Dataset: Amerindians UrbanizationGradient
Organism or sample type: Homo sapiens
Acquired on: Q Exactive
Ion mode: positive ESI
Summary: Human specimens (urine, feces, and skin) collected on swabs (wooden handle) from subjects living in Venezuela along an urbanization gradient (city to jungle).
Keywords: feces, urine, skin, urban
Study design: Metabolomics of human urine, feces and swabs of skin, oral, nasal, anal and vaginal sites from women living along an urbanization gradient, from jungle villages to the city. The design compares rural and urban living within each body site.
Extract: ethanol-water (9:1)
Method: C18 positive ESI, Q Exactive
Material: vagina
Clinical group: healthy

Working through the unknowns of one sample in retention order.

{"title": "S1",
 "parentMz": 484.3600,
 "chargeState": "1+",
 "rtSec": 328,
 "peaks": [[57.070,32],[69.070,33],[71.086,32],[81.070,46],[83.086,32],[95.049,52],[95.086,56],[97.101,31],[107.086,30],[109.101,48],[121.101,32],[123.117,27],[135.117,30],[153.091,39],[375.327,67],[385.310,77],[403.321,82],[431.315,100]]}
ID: Ion formula probably C27H50NO6+. Another ion of the same compound would help confirm this.
Peak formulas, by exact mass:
  431.315 C27H43O4+ (loss of 2 H2O + NH3)
  403.321 C26H43O3+ (loss of CH7NO3)
  385.310 C26H41O2+ (loss of CH9NO4)
  375.327 C25H43O2+ (loss of C2H7NO4)
  153.091 C9H13O2+
  123.117 C9H15+
  109.101 C8H13+
  107.086 C8H11+
  97.101 C7H13+
  95.086 C7H11+
  95.049 C6H7O+
  83.086 C6H11+
  81.070 C6H9+
  71.086 C5H11+
  69.070 C5H9+
  57.070 C4H9+

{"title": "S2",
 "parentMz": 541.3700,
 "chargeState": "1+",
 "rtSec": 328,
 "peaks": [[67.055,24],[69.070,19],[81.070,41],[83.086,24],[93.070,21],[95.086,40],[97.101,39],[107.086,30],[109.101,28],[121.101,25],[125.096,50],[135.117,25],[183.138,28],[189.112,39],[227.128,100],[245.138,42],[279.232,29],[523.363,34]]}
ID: Ion formula probably C30H53O8+.
Peak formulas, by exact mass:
  523.363 C30H51O7+ (loss of H2O)
  279.232 C18H31O2+
  245.138 C12H21O5+
  227.128 C12H19O4+
  189.112 C9H17O4+
  183.138 C11H19O2+
  109.101 C8H13+
  107.086 C8H11+
  97.101 C7H13+
  95.086 C7H11+
  93.070 C7H9+
  83.086 C6H11+
  81.070 C6H9+
  69.070 C5H9+
  67.055 C5H7+

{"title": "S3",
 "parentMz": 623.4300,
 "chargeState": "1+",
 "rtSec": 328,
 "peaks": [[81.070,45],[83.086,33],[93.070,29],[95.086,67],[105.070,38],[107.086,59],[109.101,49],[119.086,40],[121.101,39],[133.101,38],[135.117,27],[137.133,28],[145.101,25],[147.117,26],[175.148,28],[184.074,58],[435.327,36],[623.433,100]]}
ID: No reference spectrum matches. Tentative formulas, best first: C39H59O6+ 0.80. Top candidate: [M+H]+ of C39H58O6. If C39H59O6+: fragment formulas: 435.327 C30H43O2+, 175.148 C13H19+, 147.117 C11H15+, 145.101 C11H13+, 137.133 C10H17+, 119.086 C9H11+, 109.101 C8H13+, 107.086 C8H11+, 105.070 C8H9+, 95.086 C7H11+, 93.070 C7H9+, 83.086 C6H11+, 81.070 C6H9+.

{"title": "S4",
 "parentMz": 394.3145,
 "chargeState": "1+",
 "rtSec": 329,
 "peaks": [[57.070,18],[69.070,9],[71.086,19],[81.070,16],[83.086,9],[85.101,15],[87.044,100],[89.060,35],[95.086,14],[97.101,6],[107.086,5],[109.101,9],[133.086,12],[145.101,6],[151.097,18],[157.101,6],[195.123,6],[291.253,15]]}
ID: Ion formula probably C20H44NO6+.
Ranked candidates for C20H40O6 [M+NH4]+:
  methyl 3-[2-[2-(2-decoxyethoxy)ethoxy]ethoxy]propanoate, CCCCCCCCCCOCCOCCOCCOCCC(=O)OC: 27%
  4-[2-[2-(2-decoxyethoxy)ethoxy]ethoxy]butanoic acid, CCCCCCCCCCOCCOCCOCCOCCCC(=O)O: 3%
  other: 70%
Peak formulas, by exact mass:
  291.253 C16H35O4+ (loss of C4H9NO2)
  195.123 C8H19O5+ (loss of C12H25NO)
  157.101 C12H13+
  151.097 C6H15O4+
  145.101 C11H13+
  109.101 C8H13+
  107.086 C8H11+
  97.101 C7H13+
  95.086 C7H11+
  89.060 C4H9O2+
  87.044 C4H7O2+
  85.101 C6H13+
  83.086 C6H11+
  81.070 C6H9+
  71.086 C5H11+
  69.070 C5H9+
  57.070 C4H9+

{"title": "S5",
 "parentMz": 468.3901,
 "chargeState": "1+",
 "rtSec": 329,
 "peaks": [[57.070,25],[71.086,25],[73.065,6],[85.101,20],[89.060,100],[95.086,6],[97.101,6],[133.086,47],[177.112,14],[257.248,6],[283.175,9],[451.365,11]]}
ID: Tentatively Hexaethylene glycol monododecyl ether, CCCCCCCCCCCCOCCOCCOCCOCCOCCOCCO or a related isomer (C24H50O7, [M+NH4]+). Class: Organooxygen compounds.
Ranked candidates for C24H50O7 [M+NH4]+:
  Hexaethylene glycol monododecyl ether, CCCCCCCCCCCCOCCOCCOCCOCCOCCOCCO: 56%
  other: 44%
Peak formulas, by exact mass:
  451.365 C24H51O7+ (loss of NH3)
  283.175 C12H27O7+ (loss of C12H27N)
  257.248 C16H33O2+
  97.101 C7H13+
  95.086 C7H11+
  85.101 C6H13+
  73.065 C4H9O+
  71.086 C5H11+
  57.070 C4H9+

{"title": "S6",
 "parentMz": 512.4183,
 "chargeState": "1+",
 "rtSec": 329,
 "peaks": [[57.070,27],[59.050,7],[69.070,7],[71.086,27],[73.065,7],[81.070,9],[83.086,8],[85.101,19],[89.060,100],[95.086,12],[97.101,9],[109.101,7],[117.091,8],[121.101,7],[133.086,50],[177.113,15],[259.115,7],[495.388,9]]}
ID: Tentatively Dodecylheptaglycol, CCCCCCCCCCCCOCCOCCOCCOCCOCCOCCOCCO or a related isomer (C26H54O8, [M+NH4]+).
Ranked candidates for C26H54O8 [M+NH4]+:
  Dodecylheptaglycol, CCCCCCCCCCCCOCCOCCOCCOCCOCCOCCOCCO: 51%
  other: 49%
Peak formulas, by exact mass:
  495.388 C26H55O8+ (loss of NH3)
  177.113 C8H17O4+
  117.091 C6H13O2+
  109.101 C8H13+
  97.101 C7H13+
  95.086 C7H11+
  89.060 C4H9O2+
  85.101 C6H13+
  83.086 C6H11+
  81.070 C6H9+
  73.065 C4H9O+
  71.086 C5H11+
  69.070 C5H9+
  59.050 C3H7O+
  57.070 C4H9+

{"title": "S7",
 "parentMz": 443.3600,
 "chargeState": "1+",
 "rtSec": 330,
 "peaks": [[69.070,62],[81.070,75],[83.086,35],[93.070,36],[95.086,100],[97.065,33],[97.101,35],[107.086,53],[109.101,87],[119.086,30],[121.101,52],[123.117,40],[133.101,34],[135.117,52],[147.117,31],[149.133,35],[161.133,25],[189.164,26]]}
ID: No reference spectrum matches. Tentative formulas, best first: C23H47N4O4+ 0.72. Top candidate: [M+H]+ of C23H46N4O4. If C23H47N4O4+: assigned ions: 189.164 C14H21+, 161.133 C12H17+, 149.133 C11H17+, 147.117 C11H15+, 123.117 C9H15+, 119.086 C9H11+, 109.101 C8H13+, 107.086 C8H11+, 97.101 C7H13+, 97.065 C6H9O+, 95.086 C7H11+, 93.070 C7H9+, 83.086 C6H11+, 81.070 C6H9+, 69.070 C5H9+.

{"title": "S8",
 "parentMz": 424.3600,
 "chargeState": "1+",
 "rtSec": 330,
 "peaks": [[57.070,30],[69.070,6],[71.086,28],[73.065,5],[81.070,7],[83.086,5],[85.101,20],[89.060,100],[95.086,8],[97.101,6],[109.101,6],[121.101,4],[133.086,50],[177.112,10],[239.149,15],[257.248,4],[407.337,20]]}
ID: Tentatively Laureth-5, CCCCCCCCCCCCOCCOCCOCCOCCOCCO or a related isomer (C22H46O6, [M+NH4]+).
Ranked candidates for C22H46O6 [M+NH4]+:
  Laureth-5, CCCCCCCCCCCCOCCOCCOCCOCCOCCO: 68%
  CCCCCC(C)CCCCCOCCOCCOCCOCCOCCO: 7%
  CCCCCCCCC(C)CCOCCOCCOCCOCCOCCO: 6%
  CCCCCCC(C)CCCCOCCOCCOCCOCCOCCO: 3%
  other: 16%
Peak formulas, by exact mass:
  407.337 C22H47O6+ (loss of NH3)
  239.149 C10H23O6+ (loss of C12H27N)
  109.101 C8H13+
  97.101 C7H13+
  95.086 C7H11+
  85.101 C6H13+
  83.086 C6H11+
  81.070 C6H9+
  73.065 C4H9O+
  71.086 C5H11+
  69.070 C5H9+
  57.070 C4H9+

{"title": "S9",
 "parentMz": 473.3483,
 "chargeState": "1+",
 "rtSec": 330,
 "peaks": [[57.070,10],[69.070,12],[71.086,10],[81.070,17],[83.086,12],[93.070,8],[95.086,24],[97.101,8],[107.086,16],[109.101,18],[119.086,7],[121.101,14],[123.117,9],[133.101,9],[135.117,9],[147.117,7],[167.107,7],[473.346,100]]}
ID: Ion formula probably C26H49O7+. Another ion of the same compound would help confirm this.
Peak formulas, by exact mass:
  473.346 precursor
  167.107 C10H15O2+
  147.117 C11H15+
  123.117 C9H15+
  119.086 C9H11+
  109.101 C8H13+
  107.086 C8H11+
  97.101 C7H13+
  95.086 C7H11+
  93.070 C7H9+
  83.086 C6H11+
  81.070 C6H9+
  71.086 C5H11+
  69.070 C5H9+
  57.070 C4H9+

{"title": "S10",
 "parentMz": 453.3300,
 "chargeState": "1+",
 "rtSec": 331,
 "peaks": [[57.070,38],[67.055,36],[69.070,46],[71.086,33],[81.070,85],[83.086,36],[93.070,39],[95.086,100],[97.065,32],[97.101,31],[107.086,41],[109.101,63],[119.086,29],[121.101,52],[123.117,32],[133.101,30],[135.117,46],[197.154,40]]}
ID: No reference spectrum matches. Formula: undetermined. Small ions: 123.117 C9H15+, 119.086 C9H11+, 109.101 C8H13+, 107.086 C8H11+, 97.101 C7H13+, 95.086 C7H11+, 93.070 C7H9+, 83.086 C6H11+, 81.070 C6H9+, 71.086 C5H11+, 69.070 C5H9+, 67.055 C5H7+, 57.070 C4H9+.

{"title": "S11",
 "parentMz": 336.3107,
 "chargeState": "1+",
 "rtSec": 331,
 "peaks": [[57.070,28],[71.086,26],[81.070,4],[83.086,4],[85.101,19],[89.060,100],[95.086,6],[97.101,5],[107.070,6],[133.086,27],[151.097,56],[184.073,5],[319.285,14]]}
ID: Likely Triethylene Glycol Monododecyl Ether, CCCCCCCCCCCCOCCOCCOCCO or a close isomer (C18H38O4, [M+NH4]+).
Ranked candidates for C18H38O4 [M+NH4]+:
  Triethylene Glycol Monododecyl Ether, CCCCCCCCCCCCOCCOCCOCCO: 79%
  2-[2-[2-(10-methylundecoxy)ethoxy]ethoxy]ethanol, CC(C)CCCCCCCCCOCCOCCOCCO: 3%
  other: 18%
Peak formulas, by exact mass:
  319.285 C18H39O4+ (loss of NH3)
  151.097 C6H15O4+ (loss of C12H27N)
  107.070 C4H11O3+
  97.101 C7H13+
  95.086 C7H11+
  85.101 C6H13+
  83.086 C6H11+
  81.070 C6H9+
  71.086 C5H11+
  57.070 C4H9+

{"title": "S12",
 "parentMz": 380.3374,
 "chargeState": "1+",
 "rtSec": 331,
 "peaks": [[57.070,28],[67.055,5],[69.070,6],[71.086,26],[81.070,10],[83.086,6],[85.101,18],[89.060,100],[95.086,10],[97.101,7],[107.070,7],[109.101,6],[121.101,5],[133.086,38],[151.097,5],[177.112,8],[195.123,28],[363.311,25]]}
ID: Likely 3,6,9,12-Tetraoxatetracosan-1-ol, CCCCCCCCCCCCOCCOCCOCCOCCO or a close isomer (C20H42O5, [M+NH4]+).
Ranked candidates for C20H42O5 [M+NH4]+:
  3,6,9,12-Tetraoxatetracosan-1-ol, CCCCCCCCCCCCOCCOCCOCCOCCO: 77%
  2-[2-[2-[2-(5-methylundecoxy)ethoxy]ethoxy]ethoxy]ethanol, CCCCCCC(C)CCCCOCCOCCOCCOCCO: 5%
  other: 18%
Peak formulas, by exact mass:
  363.311 C20H43O5+ (loss of NH3)
  195.123 C8H19O5+ (loss of C12H27N)
  151.097 C6H15O4+
  109.101 C8H13+
  107.070 C4H11O3+
  97.101 C7H13+
  95.086 C7H11+
  85.101 C6H13+
  83.086 C6H11+
  81.070 C6H9+
  71.086 C5H11+
  69.070 C5H9+
  67.055 C5H7+
  57.070 C4H9+

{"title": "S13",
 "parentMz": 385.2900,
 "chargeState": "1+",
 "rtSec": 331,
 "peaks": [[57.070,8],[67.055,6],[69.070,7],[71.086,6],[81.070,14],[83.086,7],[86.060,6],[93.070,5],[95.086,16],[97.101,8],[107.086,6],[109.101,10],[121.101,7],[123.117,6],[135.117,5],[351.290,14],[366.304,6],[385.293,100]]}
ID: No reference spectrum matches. Formula: undetermined. Small ions: 123.117 C9H15+, 109.101 C8H13+, 107.086 C8H11+, 97.101 C7H13+, 95.086 C7H11+, 93.070 C7H9+, 86.060 C4H8NO+, 83.086 C6H11+, 81.070 C6H9+, 71.086 C5H11+, 69.070 C5H9+, 67.055 C5H7+, 57.070 C4H9+.

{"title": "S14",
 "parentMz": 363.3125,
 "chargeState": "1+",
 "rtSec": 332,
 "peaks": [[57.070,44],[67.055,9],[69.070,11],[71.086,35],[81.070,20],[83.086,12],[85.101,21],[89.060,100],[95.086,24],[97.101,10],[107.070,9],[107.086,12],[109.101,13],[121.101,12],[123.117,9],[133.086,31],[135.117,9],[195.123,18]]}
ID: Tentatively 3,6,9,12-Tetraoxatetracosan-1-ol, CCCCCCCCCCCCOCCOCCOCCOCCO or a related isomer (C20H42O5, [M+H]+).
Ranked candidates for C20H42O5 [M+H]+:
  3,6,9,12-Tetraoxatetracosan-1-ol, CCCCCCCCCCCCOCCOCCOCCOCCO: 64%
  2-[2-[2-[2-(3-methylundecoxy)ethoxy]ethoxy]ethoxy]ethanol, CCCCCCCCC(C)CCOCCOCCOCCOCCO: 4%
  2-[2-[2-[2-(5-methylundecoxy)ethoxy]ethoxy]ethoxy]ethanol, CCCCCCC(C)CCCCOCCOCCOCCOCCO: 3%
  other: 29%
Peak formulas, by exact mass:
  195.123 C8H19O5+ (loss of C12H24)
  123.117 C9H15+
  109.101 C8H13+
  107.086 C8H11+
  107.070 C4H11O3+
  97.101 C7H13+
  95.086 C7H11+
  85.101 C6H13+
  83.086 C6H11+
  81.070 C6H9+
  71.086 C5H11+
  69.070 C5H9+
  67.055 C5H7+
  57.070 C4H9+

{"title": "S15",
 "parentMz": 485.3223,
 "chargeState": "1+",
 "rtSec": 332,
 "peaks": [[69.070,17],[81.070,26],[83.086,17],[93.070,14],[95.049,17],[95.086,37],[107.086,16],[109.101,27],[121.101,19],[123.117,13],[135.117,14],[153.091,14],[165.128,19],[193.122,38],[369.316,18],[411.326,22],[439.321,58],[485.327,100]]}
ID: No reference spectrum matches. Tentative formulas, best first: C23H50O8P+ 0.35. Small ions: 123.117 C9H15+, 109.101 C8H13+, 107.086 C8H11+, 95.086 C7H11+, 93.070 C7H9+, 83.086 C6H11+, 81.070 C6H9+, 69.070 C5H9+.

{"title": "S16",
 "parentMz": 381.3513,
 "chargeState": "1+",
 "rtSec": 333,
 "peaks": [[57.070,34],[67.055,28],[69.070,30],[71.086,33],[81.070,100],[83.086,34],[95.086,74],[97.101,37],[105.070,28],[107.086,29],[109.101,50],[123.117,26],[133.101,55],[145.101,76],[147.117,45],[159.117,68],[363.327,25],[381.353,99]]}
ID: C28H45+; most likely C28H48O2 as [M+H-2H2O]+. No structure assigned. Class: Steroids and steroid derivatives.
Peak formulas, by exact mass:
  381.353 precursor
  159.117 C12H15+
  147.117 C11H15+
  145.101 C11H13+
  123.117 C9H15+
  109.101 C8H13+
  107.086 C8H11+
  105.070 C8H9+
  97.101 C7H13+
  95.086 C7H11+
  83.086 C6H11+
  81.070 C6H9+
  71.086 C5H11+
  69.070 C5H9+
  67.055 C5H7+
  57.070 C4H9+

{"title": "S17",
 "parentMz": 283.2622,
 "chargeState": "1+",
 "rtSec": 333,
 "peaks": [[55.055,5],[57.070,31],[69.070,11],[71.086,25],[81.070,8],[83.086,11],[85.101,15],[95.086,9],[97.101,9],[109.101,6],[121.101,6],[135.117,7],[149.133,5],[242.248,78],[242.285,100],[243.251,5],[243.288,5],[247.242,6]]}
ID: Ion formula probably C18H35O2+. Some main peaks are unassigned, so the spectrum may be mixed.

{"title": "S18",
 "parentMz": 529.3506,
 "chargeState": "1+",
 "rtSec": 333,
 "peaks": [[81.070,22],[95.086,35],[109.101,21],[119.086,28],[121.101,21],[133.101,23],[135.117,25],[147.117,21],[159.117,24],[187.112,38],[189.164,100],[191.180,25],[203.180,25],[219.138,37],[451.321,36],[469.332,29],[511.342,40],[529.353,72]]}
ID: C30H50NaO6+; most likely C30H50O6 as [M+Na]+. No structure assigned. A better scan would help confirm this.
Peak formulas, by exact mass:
  529.353 precursor
  511.342 C30H48NaO5+ (loss of H2O)
  219.138 C14H19O2+
  203.180 C15H23+
  191.180 C14H23+
  189.164 C14H21+
  187.112 C13H15O+
  159.117 C12H15+
  147.117 C11H15+
  119.086 C9H11+
  109.101 C8H13+
  95.086 C7H11+
  81.070 C6H9+

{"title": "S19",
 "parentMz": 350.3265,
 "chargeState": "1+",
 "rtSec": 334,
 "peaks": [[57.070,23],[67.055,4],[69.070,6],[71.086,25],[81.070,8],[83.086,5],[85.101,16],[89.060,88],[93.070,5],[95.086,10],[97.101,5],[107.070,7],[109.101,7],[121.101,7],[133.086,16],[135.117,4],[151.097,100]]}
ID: Tentatively 2-[2-(2-tridecoxyethoxy)ethoxy]ethanol, CCCCCCCCCCCCCOCCOCCOCCO or a related isomer (C19H40O4, [M+NH4]+).
Ranked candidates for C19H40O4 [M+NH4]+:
  2-[2-(2-tridecoxyethoxy)ethoxy]ethanol, CCCCCCCCCCCCCOCCOCCOCCO: 55%
  2-[2-[2-(11-methyldodecoxy)ethoxy]ethoxy]ethanol, CC(C)CCCCCCCCCCOCCOCCOCCO: 7%
  other: 38%
Peak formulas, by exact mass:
  151.097 C6H15O4+ (loss of C13H29N)
  109.101 C8H13+
  107.070 C4H11O3+
  97.101 C7H13+
  95.086 C7H11+
  93.070 C7H9+
  85.101 C6H13+
  83.086 C6H11+
  81.070 C6H9+
  71.086 C5H11+
  69.070 C5H9+
  67.055 C5H7+
  57.070 C4H9+

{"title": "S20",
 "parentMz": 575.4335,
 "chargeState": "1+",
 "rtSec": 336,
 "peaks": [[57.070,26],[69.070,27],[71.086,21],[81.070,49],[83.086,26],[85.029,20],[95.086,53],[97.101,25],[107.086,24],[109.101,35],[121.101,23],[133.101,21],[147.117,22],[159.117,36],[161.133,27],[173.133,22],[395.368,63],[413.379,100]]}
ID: Ion formula probably C31H60NO8+. The selected precursor is its M+1 isotope peak.

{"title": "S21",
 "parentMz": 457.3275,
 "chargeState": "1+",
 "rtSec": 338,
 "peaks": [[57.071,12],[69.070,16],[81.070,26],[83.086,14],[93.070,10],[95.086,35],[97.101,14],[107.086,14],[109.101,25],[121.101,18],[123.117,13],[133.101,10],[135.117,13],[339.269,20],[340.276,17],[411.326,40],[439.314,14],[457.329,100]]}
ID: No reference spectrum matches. Tentative formulas, best first: C27H46NaO4+ 0.09. Small ions: 123.117 C9H15+, 109.101 C8H13+, 107.086 C8H11+, 97.101 C7H13+, 95.086 C7H11+, 93.070 C7H9+, 83.086 C6H11+, 81.070 C6H9+, 69.070 C5H9+, 57.071 C4H9+.

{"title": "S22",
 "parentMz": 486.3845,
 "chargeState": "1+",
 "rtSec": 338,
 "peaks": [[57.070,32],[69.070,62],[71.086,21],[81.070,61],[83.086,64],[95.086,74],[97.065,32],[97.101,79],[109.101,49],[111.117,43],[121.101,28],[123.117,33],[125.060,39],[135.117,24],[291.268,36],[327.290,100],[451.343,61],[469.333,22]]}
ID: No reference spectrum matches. Formula: undetermined. Small ions: 123.117 C9H15+, 111.117 C8H15+, 109.101 C8H13+, 97.101 C7H13+, 95.086 C7H11+, 83.086 C6H11+, 81.070 C6H9+, 71.086 C5H11+, 69.070 C5H9+, 57.070 C4H9+.

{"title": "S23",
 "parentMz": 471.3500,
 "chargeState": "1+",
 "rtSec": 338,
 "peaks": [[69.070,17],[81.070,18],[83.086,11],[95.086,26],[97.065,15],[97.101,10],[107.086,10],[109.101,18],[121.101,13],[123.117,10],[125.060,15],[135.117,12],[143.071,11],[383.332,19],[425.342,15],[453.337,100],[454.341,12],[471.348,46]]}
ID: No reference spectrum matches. Formula: undetermined. Small ions: 123.117 C9H15+, 109.101 C8H13+, 107.086 C8H11+, 97.101 C7H13+, 95.086 C7H11+, 83.086 C6H11+, 81.070 C6H9+, 69.070 C5H9+.

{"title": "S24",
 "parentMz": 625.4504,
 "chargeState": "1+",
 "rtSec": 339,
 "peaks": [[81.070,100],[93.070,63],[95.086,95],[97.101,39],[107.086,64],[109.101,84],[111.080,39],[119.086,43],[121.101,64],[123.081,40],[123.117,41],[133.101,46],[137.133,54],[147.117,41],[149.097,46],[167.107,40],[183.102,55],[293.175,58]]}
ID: Ion formula probably C32H65O11+. Another ion of the same compound would help confirm this.
Peak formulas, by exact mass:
  293.175 C17H25O4+
  183.102 C10H15O3+
  167.107 C10H15O2+
  149.097 C10H13O+
  147.117 C11H15+
  137.133 C10H17+
  123.117 C9H15+
  119.086 C9H11+
  111.080 C7H11O+
  109.101 C8H13+
  107.086 C8H11+
  97.101 C7H13+
  95.086 C7H11+
  93.070 C7H9+
  81.070 C6H9+

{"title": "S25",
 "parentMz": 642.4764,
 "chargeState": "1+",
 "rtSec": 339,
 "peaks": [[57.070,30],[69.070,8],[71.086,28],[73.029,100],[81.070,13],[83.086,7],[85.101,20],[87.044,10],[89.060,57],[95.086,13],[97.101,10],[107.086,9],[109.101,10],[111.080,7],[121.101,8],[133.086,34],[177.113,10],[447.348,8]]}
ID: C32H68NO11+; most likely C32H64O11 as [M+NH4]+. No structure assigned. A better scan would help confirm this.
Ranked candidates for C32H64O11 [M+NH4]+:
  CCCCCCCCCCCCCOCCOCCOCCOCCOCCOCCOCCOCCOCCOC=O (in silico): 12%
  CCCCCCCCCCCCCOCCOCCOCCOCCOCCOCCOCCOCCOCCC(=O)O: 4%
  other: 84%
Peak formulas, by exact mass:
  177.113 C8H17O4+
  111.080 C7H11O+
  109.101 C8H13+
  107.086 C8H11+
  97.101 C7H13+
  95.086 C7H11+
  89.060 C4H9O2+
  87.044 C4H7O2+
  85.101 C6H13+
  83.086 C6H11+
  81.070 C6H9+
  73.029 C3H5O2+
  71.086 C5H11+
  69.070 C5H9+
  57.070 C4H9+
